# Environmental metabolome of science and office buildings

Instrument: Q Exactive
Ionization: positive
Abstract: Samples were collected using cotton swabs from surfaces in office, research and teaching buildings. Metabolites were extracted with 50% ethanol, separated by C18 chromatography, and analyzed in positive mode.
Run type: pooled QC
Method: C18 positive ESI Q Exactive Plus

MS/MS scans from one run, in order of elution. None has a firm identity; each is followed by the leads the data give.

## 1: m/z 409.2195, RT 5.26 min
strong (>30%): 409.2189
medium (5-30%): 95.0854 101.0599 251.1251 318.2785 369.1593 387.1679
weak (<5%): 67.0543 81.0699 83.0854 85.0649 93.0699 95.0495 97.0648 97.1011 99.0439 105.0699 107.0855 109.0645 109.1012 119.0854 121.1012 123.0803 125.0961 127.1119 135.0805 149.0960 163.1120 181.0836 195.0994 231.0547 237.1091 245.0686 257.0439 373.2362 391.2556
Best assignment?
Tentative composition C20H34NaO7+. The call may need more than this one scan. Estimated probability 0.55.
Peak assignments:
- 409.2189 C20H34NaO7+ precursor
- 251.1251 C12H20NaO4+ (loss of C8H14O3)
- 237.1091 C11H18NaO4+ (loss of C9H16O3)
- 195.0994 C9H16NaO3+
- 181.0836 C8H14NaO3+
- 163.1120 C11H15O+
- 149.0960 C10H13O+
- 135.0805 C9H11O+
- 127.1119 C8H15O+
- 125.0961 C8H13O+
- 123.0803 C8H11O+
- 121.1012 C9H13+
- 119.0854 C9H11+
- 109.1012 C8H13+
- 109.0645 C7H9O+
- 107.0855 C8H11+
- 105.0699 C8H9+
- 101.0599 C5H9O2+
- 99.0439 C5H7O2+
- 97.1011 C7H13+
- 97.0648 C6H9O+
- 95.0854 C7H11+
- 95.0495 C6H7O+
- 93.0699 C7H9+
- 85.0649 C5H9O+
- 83.0854 C6H11+
- 81.0699 C6H9+
- 67.0543 C5H7+

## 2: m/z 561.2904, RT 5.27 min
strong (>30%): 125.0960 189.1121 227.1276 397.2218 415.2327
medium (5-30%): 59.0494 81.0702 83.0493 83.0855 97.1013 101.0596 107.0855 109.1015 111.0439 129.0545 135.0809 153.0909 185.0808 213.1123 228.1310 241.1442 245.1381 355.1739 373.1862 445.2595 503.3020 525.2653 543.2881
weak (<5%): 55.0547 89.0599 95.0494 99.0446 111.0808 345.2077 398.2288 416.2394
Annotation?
Tentative composition C27H45O12+.
Peak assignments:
- 445.2595 C26H37O6+ (loss of CH8O6)
- 415.2327 C21H35O8+ (loss of C6H10O4)
- 397.2218 C21H33O7+ (loss of C6H12O5)
- 373.1862 C18H29O8+ (loss of C9H16O4)
- 355.1739 C18H27O7+
- 245.1381 C12H21O5+
- 241.1442 C13H21O4+
- 227.1276 C12H19O4+
- 213.1123 C11H17O4+
- 189.1121 C9H17O4+
- 185.0808 C9H13O4+
- 153.0909 C9H13O2+
- 135.0809 C9H11O+
- 129.0545 C6H9O3+
- 125.0960 C8H13O+
- 111.0808 C7H11O+
- 111.0439 C6H7O2+
- 109.1015 C8H13+
- 107.0855 C8H11+
- 101.0596 C5H9O2+
- 99.0446 C5H7O2+
- 97.1013 C7H13+
- 95.0494 C6H7O+
- 89.0599 C4H9O2+
- 83.0855 C6H11+
- 83.0493 C5H7O+
- 81.0702 C6H9+
- 59.0494 C3H7O+
- 55.0547 C4H7+

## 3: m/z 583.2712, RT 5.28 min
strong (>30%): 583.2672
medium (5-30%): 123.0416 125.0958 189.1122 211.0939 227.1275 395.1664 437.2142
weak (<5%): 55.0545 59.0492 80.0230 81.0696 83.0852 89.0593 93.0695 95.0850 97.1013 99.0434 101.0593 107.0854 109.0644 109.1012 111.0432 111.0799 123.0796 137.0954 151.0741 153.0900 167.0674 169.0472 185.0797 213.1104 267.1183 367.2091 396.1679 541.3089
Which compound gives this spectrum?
Precursor loses C6H10O4 to 437.2142. Small ions: 125.0958 C8H13O+, 111.0799 C7H11O+, 109.1012 C8H13+, 109.0644 C7H9O+, 107.0854 C8H11+, 101.0593 C5H9O2+, 97.1013 C7H13+, 95.0850 C7H11+, 93.0695 C7H9+, 89.0593 C4H9O2+, 83.0852 C6H11+, 81.0696 C6H9+, 59.0492 C3H7O+, 55.0545 C4H7+.

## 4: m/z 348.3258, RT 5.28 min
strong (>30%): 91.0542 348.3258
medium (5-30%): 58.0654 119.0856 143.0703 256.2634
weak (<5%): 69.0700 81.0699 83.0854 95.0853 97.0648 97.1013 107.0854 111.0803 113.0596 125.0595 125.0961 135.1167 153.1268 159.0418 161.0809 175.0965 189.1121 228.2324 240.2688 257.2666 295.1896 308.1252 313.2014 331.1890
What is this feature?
C23H42NO+; most likely C23H42NO as [M]+. No structure assigned. Estimated probability 0.82.
Peak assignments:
- 348.3258 C23H42NO+ precursor
- 256.2634 C16H34NO+ (loss of C7H8)
- 240.2688 C16H34N+ (loss of C7H8O)
- 125.0961 C8H13O+
- 119.0856 C9H11+
- 111.0803 C7H11O+
- 107.0854 C8H11+
- 97.1013 C7H13+
- 97.0648 C6H9O+
- 95.0853 C7H11+
- 91.0542 C7H7+
- 83.0854 C6H11+
- 81.0699 C6H9+
- 69.0700 C5H9+
- 58.0654 C3H8N+
Structure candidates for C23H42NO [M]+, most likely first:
- C[N+](C)(CCCCCCCCCCCCCCO)Cc1ccccc1 (in silico): 18%
- other: 82%

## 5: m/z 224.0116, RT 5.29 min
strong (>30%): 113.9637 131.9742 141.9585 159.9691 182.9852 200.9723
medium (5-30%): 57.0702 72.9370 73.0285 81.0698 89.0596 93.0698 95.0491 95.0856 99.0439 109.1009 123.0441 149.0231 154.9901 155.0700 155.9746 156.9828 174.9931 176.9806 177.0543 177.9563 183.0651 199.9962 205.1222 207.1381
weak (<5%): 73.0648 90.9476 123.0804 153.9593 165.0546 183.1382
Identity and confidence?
Probably not a sample metabolite as such: iron adduct ion, FeC7H10N3O2+. Estimated probability 0.86.

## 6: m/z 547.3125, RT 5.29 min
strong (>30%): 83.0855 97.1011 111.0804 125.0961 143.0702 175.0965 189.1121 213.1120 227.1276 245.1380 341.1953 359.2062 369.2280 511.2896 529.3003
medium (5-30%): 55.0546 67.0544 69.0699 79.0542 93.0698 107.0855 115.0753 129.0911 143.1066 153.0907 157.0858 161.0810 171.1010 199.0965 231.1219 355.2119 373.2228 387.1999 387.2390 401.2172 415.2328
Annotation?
Tentative composition C27H47O11+.
Peak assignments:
- 529.3003 C27H45O10+ (loss of H2O)
- 511.2896 C27H43O9+ (loss of 2 H2O)
- 415.2328 C21H35O8+ (loss of C6H12O3)
- 401.2172 C20H33O8+ (loss of C7H14O3)
- 387.1999 C19H31O8+ (loss of C8H16O3)
- 373.2228 C19H33O7+ (loss of C8H14O4)
- 369.2280 C20H33O6+ (loss of C7H14O5)
- 359.2062 C18H31O7+ (loss of C9H16O4)
- 355.2119 C19H31O6+ (loss of C8H16O5)
- 341.1953 C18H29O6+
- 245.1380 C12H21O5+
- 231.1219 C11H19O5+
- 227.1276 C12H19O4+
- 213.1120 C11H17O4+
- 199.0965 C10H15O4+
- 189.1121 C9H17O4+
- 175.0965 C8H15O4+
- 171.1010 C9H15O3+
- 161.0810 C7H13O4+
- 157.0858 C8H13O3+
- 153.0907 C9H13O2+
- 143.1066 C8H15O2+
- 143.0702 C7H11O3+
- 129.0911 C7H13O2+
- 125.0961 C8H13O+
- 115.0753 C6H11O2+
- 111.0804 C7H11O+
- 107.0855 C8H11+
- 97.1011 C7H13+
- 93.0698 C7H9+
- 83.0855 C6H11+
- 79.0542 C6H7+
- 69.0699 C5H9+
- 67.0544 C5H7+
- 55.0546 C4H7+

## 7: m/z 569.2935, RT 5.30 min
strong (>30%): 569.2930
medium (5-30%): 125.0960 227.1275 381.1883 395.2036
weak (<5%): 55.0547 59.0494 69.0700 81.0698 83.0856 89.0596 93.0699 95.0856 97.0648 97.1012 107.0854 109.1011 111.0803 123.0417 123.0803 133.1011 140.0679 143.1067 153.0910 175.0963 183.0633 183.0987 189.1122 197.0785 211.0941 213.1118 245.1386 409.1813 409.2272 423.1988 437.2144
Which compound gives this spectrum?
Tentative composition C27H46NaO11+. Estimated probability 0.64.
Peak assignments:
- 569.2930 C27H46NaO11+ precursor
- 437.2144 C21H34NaO8+ (loss of C6H12O3)
- 423.1988 C20H32NaO8+ (loss of C7H14O3)
- 395.2036 C19H32NaO7+ (loss of C8H14O4)
- 381.1883 C18H30NaO7+ (loss of C9H16O4)
- 245.1386 C12H21O5+
- 227.1275 C12H19O4+
- 213.1118 C11H17O4+
- 211.0941 C9H16NaO4+
- 197.0785 C8H14NaO4+
- 189.1122 C9H17O4+
- 183.0987 C8H16NaO3+
- 183.0633 C7H12NaO4+
- 175.0963 C8H15O4+
- 153.0910 C9H13O2+
- 143.1067 C8H15O2+
- 133.1011 C10H13+
- 125.0960 C8H13O+
- 123.0803 C8H11O+
- 123.0417 C5H8NaO2+
- 111.0803 C7H11O+
- 109.1011 C8H13+
- 107.0854 C8H11+
- 97.1012 C7H13+
- 97.0648 C6H9O+
- 95.0856 C7H11+
- 93.0699 C7H9+
- 89.0596 C4H9O2+
- 83.0856 C6H11+
- 81.0698 C6H9+
- 69.0700 C5H9+
- 59.0494 C3H7O+
- 55.0547 C4H7+

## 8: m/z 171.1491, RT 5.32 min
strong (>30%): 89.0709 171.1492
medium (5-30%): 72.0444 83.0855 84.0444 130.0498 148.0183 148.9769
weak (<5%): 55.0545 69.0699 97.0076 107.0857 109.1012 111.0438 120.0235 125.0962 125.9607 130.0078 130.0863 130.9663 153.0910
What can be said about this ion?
C9H19N2O+; most likely C9H18N2O as [M+H]+. No structure assigned. Estimated probability 0.89.
Peak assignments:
- 171.1492 C9H19N2O+ precursor
- 107.0857 C8H11+ (loss of CH8N2O)
- 89.0709 C3H9N2O+ (loss of C6H10)
- 84.0444 C4H6NO+ (loss of C5H13N)
- 83.0855 C6H11+ (loss of C3H8N2O)
- 72.0444 C3H6NO+ (loss of C6H13N)
- 69.0699 C5H9+ (loss of C4H10N2O)
- 55.0545 C4H7+ (loss of C5H12N2O)
Structure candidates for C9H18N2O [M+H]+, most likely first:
- 3-Cyclohexyl-1,1-dimethylurea, CN(C)C(=O)NC1CCCCC1: 14%
- other: 86%

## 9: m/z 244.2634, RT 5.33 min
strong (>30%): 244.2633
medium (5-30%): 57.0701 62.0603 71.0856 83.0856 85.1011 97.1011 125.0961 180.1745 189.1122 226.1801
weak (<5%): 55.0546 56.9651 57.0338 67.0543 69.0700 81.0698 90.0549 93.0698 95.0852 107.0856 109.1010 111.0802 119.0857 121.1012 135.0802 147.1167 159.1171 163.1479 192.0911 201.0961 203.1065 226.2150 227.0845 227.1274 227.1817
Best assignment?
C15H34NO+; most likely C15H33NO as [M+H]+. No structure assigned. Estimated probability 0.96.
Peak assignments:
- 244.2633 C15H34NO+ precursor
- 109.1010 C8H13+ (loss of C7H21NO)
- 97.1011 C7H13+ (loss of C8H21NO)
- 95.0852 C7H11+ (loss of C8H23NO)
- 85.1011 C6H13+ (loss of C9H21NO)
- 83.0856 C6H11+ (loss of C9H23NO)
- 81.0698 C6H9+ (loss of C9H25NO)
- 71.0856 C5H11+ (loss of C10H23NO)
- 69.0700 C5H9+ (loss of C10H25NO)
- 67.0543 C5H7+ (loss of C10H27NO)
- 62.0603 C2H8NO+ (loss of C13H26)
- 57.0701 C4H9+ (loss of C11H25NO)
- 57.0338 C3H5O+ (loss of C12H29N)
- 55.0546 C4H7+ (loss of C11H27NO)
Structure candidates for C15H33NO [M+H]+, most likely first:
- 2-(tridecan-2-ylamino)ethanol, CCCCCCCCCCCC(C)NCCO: 23%
- other: 77%

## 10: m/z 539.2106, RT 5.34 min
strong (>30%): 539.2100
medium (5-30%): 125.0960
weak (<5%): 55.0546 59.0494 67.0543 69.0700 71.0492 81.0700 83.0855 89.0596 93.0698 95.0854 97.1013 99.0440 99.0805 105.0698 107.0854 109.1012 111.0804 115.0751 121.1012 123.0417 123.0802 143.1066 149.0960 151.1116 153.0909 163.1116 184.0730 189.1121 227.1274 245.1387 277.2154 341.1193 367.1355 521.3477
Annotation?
Tentative composition C24H36NaO12+. This ion alone may not settle the call. Estimated probability 0.60.
Peak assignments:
- 539.2100 C24H36NaO12+ precursor
- 367.1355 C16H24NaO8+ (loss of C8H12O4)
- 277.2154 C18H29O2+
- 245.1387 C12H21O5+
- 227.1274 C12H19O4+
- 189.1121 C9H17O4+
- 184.0730 C9H12O4+•
- 163.1116 C11H15O+
- 153.0909 C9H13O2+
- 151.1116 C10H15O+
- 149.0960 C10H13O+
- 143.1066 C8H15O2+
- 125.0960 C8H13O+
- 123.0802 C8H11O+
- 123.0417 C5H8NaO2+
- 121.1012 C9H13+
- 115.0751 C6H11O2+
- 111.0804 C7H11O+
- 109.1012 C8H13+
- 107.0854 C8H11+
- 105.0698 C8H9+
- 99.0805 C6H11O+
- 99.0440 C5H7O2+
- 97.1013 C7H13+
- 95.0854 C7H11+
- 93.0698 C7H9+
- 89.0596 C4H9O2+
- 83.0855 C6H11+
- 81.0700 C6H9+
- 71.0492 C4H7O+
- 69.0700 C5H9+
- 67.0543 C5H7+
- 59.0494 C3H7O+
- 55.0546 C4H7+

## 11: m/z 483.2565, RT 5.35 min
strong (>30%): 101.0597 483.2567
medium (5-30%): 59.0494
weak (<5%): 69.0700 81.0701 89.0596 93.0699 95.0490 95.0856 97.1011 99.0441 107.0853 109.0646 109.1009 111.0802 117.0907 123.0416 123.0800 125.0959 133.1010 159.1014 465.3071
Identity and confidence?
C23H40NaO9+; most likely C23H40O9 as [M+Na]+. No structure assigned. Estimated probability 0.79.
Peak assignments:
- 483.2567 C23H40NaO9+ precursor
- 117.0907 C6H13O2+
- 107.0853 C8H11+
- 101.0597 C5H9O2+
- 99.0441 C5H7O2+
- 95.0856 C7H11+
- 93.0699 C7H9+
- 89.0596 C4H9O2+
- 81.0701 C6H9+
- 59.0494 C3H7O+

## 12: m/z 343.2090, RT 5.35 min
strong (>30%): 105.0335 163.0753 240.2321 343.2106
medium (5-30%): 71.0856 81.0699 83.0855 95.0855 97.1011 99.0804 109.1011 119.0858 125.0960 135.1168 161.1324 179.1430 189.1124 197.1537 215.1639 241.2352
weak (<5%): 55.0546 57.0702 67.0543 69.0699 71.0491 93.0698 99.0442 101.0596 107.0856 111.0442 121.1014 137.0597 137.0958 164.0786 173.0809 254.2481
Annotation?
Tentative composition C16H32NaO6+. This ion alone may not settle the call. Estimated probability 0.88.
Peak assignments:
- 343.2106 C16H32NaO6+ precursor
- 215.1639 C12H23O3+ (loss of C4H9NaO3)
- 197.1537 C12H21O2+ (loss of C4H11NaO4)
- 189.1124 C9H17O4+ (loss of C7H15NaO2)
- 179.1430 C12H19O+ (loss of C4H13NaO5)
- 173.0809 C8H13O4+ (loss of C8H19NaO2)
- 163.0753 C10H11O2+ (loss of C6H21NaO4)
- 161.1324 C12H17+ (loss of C4H15NaO6)
- 137.0958 C9H13O+
- 137.0597 C8H9O2+
- 135.1168 C10H15+
- 125.0960 C8H13O+
- 121.1014 C9H13+
- 119.0858 C9H11+
- 111.0442 C6H7O2+
- 109.1011 C8H13+
- 107.0856 C8H11+
- 105.0335 C7H5O+
- 101.0596 C5H9O2+
- 99.0804 C6H11O+
- 99.0442 C5H7O2+
- 97.1011 C7H13+
- 95.0855 C7H11+
- 93.0698 C7H9+
- 83.0855 C6H11+
- 81.0699 C6H9+
- 71.0856 C5H11+
- 71.0491 C4H7O+
- 69.0699 C5H9+
- 67.0543 C5H7+
- 57.0702 C4H9+
- 55.0546 C4H7+

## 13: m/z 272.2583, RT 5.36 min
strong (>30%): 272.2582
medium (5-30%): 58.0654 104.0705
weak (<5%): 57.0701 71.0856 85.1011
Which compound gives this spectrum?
Likely 2-(Dodecyldimethylammonio)acetate, CCCCCCCCCCCC[N+](C)(C)CC(=O)[O-] or a close isomer (C16H33NO2, [M+H]+). Estimated probability 0.82.
Peak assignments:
- 272.2582 C16H34NO2+ precursor
- 104.0705 C4H10NO2+ (loss of C12H24)
- 85.1011 C6H13+ (loss of C10H21NO2)
- 71.0856 C5H11+
- 58.0654 C3H8N+
- 57.0701 C4H9+
Structure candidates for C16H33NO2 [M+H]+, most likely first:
- 2-(Dodecyldimethylammonio)acetate, CCCCCCCCCCCC[N+](C)(C)CC(=O)[O-]: 82%
- other: 18%

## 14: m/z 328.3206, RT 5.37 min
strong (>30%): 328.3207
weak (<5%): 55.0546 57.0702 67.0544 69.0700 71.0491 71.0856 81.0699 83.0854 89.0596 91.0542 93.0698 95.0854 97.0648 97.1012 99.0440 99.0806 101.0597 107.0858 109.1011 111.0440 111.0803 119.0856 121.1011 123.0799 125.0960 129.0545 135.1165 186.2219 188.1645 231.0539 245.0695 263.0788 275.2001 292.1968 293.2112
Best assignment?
Tentative composition C20H42NO2+. Estimated probability 0.81.
Peak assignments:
- 328.3207 C20H42NO2+ precursor
- 188.1645 C10H22NO2+ (loss of C10H20)
- 186.2219 C12H28N+ (loss of C8H14O2)
- 135.1165 C10H15+ (loss of C10H27NO2)
- 125.0960 C8H13O+
- 123.0799 C8H11O+
- 121.1011 C9H13+
- 119.0856 C9H11+
- 111.0803 C7H11O+
- 109.1011 C8H13+
- 107.0858 C8H11+
- 101.0597 C5H9O2+
- 99.0806 C6H11O+
- 99.0440 C5H7O2+
- 97.1012 C7H13+
- 97.0648 C6H9O+
- 95.0854 C7H11+
- 93.0698 C7H9+
- 91.0542 C7H7+
- 83.0854 C6H11+
- 81.0699 C6H9+
- 71.0856 C5H11+
- 71.0491 C4H7O+
- 69.0700 C5H9+
- 67.0544 C5H7+
- 57.0702 C4H9+
- 55.0546 C4H7+

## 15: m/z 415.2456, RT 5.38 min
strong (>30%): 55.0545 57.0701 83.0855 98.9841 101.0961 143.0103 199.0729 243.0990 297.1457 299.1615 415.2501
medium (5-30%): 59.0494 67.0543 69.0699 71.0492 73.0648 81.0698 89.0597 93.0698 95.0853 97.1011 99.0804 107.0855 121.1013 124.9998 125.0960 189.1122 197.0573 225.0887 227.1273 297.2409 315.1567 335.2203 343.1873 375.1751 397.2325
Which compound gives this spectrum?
C18H40O8P+; most likely C18H39O8P as [M+H]+. No structure assigned. Class: Organic phosphoric acids and derivatives. Estimated probability 0.95.
Peak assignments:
- 415.2501 C18H40O8P+ precursor
- 343.1873 C14H32O7P+ (loss of C4H8O)
- 315.1567 C12H28O7P+ (loss of C6H12O)
- 299.1615 C12H28O6P+ (loss of C6H12O2)
- 297.1457 C12H26O6P+ (loss of C6H14O2)
- 243.0990 C8H20O6P+ (loss of C10H20O2)
- 227.1273 C12H19O4+ (loss of C6H21O4P)
- 225.0887 C8H18O5P+ (loss of C10H22O3)
- 199.0729 C6H16O5P+
- 197.0573 C6H14O5P+
- 189.1122 C9H17O4+
- 143.0103 C2H8O5P+
- 125.0960 C8H13O+
- 124.9998 C2H6O4P+
- 121.1013 C9H13+
- 107.0855 C8H11+
- 101.0961 C6H13O+
- 99.0804 C6H11O+
- 98.9841 H4O4P+
- 97.1011 C7H13+
- 95.0853 C7H11+
- 93.0698 C7H9+
- 89.0597 C4H9O2+
- 83.0855 C6H11+
- 81.0698 C6H9+
- 73.0648 C4H9O+
- 71.0492 C4H7O+
- 69.0699 C5H9+
- 67.0543 C5H7+
- 59.0494 C3H7O+
- 57.0701 C4H9+
- 55.0545 C4H7+
Structure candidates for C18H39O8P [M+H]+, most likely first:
- bis(2-butoxyethyl) 2-(3-hydroxybutoxy)ethyl phosphate, CCCCOCCOP(=O)(OCCOCCCC)OCCOCCC(C)O: 24%
- bis(2-butoxyethyl) 2-(4-hydroxybutoxy)ethyl phosphate, CCCCOCCOP(=O)(OCCOCCCC)OCCOCCCCO: 3%
- bis(2-butoxyethyl) 2-(2-hydroxybutoxy)ethyl phosphate, CCCCOCCOP(=O)(OCCOCCCC)OCCOCC(O)CC (in silico): 3%
- other: 70%

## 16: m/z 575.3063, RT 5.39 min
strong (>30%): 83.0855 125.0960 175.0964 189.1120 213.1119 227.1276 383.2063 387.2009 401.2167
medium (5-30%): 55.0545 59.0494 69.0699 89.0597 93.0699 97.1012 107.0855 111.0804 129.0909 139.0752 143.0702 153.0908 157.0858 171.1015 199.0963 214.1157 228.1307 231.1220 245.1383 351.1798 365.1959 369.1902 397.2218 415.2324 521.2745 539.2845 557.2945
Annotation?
Tentative composition C28H47O12+.
Peak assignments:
- 557.2945 C28H45O11+ (loss of H2O)
- 539.2845 C28H43O10+ (loss of 2 H2O)
- 521.2745 C28H41O9+ (loss of 3 H2O)
- 415.2324 C21H35O8+ (loss of C7H12O4)
- 401.2167 C20H33O8+ (loss of C8H14O4)
- 397.2218 C21H33O7+ (loss of C7H14O5)
- 387.2009 C19H31O8+ (loss of C9H16O4)
- 383.2063 C20H31O7+ (loss of C8H16O5)
- 369.1902 C19H29O7+
- 365.1959 C20H29O6+
- 351.1798 C19H27O6+
- 245.1383 C12H21O5+
- 231.1220 C11H19O5+
- 227.1276 C12H19O4+
- 213.1119 C11H17O4+
- 199.0963 C10H15O4+
- 189.1120 C9H17O4+
- 175.0964 C8H15O4+
- 171.1015 C9H15O3+
- 157.0858 C8H13O3+
- 153.0908 C9H13O2+
- 143.0702 C7H11O3+
- 139.0752 C8H11O2+
- 129.0909 C7H13O2+
- 125.0960 C8H13O+
- 111.0804 C7H11O+
- 107.0855 C8H11+
- 97.1012 C7H13+
- 93.0699 C7H9+
- 89.0597 C4H9O2+
- 83.0855 C6H11+
- 69.0699 C5H9+
- 59.0494 C3H7O+
- 55.0545 C4H7+
